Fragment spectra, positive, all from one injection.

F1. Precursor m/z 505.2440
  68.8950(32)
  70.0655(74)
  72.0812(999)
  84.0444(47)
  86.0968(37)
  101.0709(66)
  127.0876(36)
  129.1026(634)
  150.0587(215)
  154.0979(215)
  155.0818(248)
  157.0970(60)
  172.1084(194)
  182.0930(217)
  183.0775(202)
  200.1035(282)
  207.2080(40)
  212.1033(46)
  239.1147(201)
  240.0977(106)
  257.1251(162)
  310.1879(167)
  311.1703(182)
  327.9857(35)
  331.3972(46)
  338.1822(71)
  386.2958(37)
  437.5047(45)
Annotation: Fragments with one fitting formula: 172.1084 C7H14N3O2+, 155.0818 C7H11N2O2+, 154.0979 C7H12N3O+, 129.1026 C6H13N2O+, 101.0709 C4H9N2O+, 72.0812 C4H10N+, 70.0655 C4H8N+. RT = 1.5 min

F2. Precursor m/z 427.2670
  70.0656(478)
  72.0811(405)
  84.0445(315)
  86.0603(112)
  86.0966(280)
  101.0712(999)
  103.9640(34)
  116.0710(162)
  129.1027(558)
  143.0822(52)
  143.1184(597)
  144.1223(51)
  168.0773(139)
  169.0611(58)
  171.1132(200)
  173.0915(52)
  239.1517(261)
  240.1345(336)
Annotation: Fragments with one fitting formula: 171.1132 C8H15N2O2+, 169.0611 C7H9N2O3+, 168.0773 C7H10N3O2+, 143.1184 C7H15N2O+, 143.0822 C6H11N2O2+, 129.1027 C6H13N2O+, 116.0710 C5H10NO2+, 101.0712 C4H9N2O+, 86.0966 C5H12N+, 86.0603 C4H8NO+, 84.0445 C4H6NO+, 72.0811 C4H10N+, 70.0656 C4H8N+. Often a marker: 86.0966 (leucine or isoleucine immonium), 84.0445 (glutamate or glutamine fragment), 70.0656 (proline immonium); isomers are possible. Ranked ion formulas (unconfirmed): C19H35N6O5+ (95% of fragment height). RT = 2.1 min

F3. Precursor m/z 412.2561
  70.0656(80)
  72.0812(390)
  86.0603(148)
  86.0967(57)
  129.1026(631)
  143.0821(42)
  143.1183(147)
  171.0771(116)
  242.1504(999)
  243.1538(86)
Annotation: Ranked ion formulas (unconfirmed): C19H34N5O5+ (90% of fragment height). If right, neutral C19H33N5O5, [M+H]+. If C19H34N5O5+: peaks explained: 242.1504 C11H20N3O3+, 171.0771 C7H11N2O3+, 143.1183 C7H15N2O+, 143.0821 C6H11N2O2+, 129.1026 C6H13N2O+, 86.0967 C5H12N+, 86.0603 C4H8NO+, 72.0812 C4H10N+, 70.0656 C4H8N+. RT = 2.2 min

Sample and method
Organism or sample type: Homo sapiens
Instrument: Q Exactive
Preparation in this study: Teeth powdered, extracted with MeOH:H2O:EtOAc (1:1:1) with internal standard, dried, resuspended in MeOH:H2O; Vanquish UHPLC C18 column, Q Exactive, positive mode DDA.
Treatment: no bleaching (control)
Material: tooth crown (enamel and dentin)
Method: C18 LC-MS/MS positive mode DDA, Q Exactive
Dataset: phase 3 300 human teeth samples
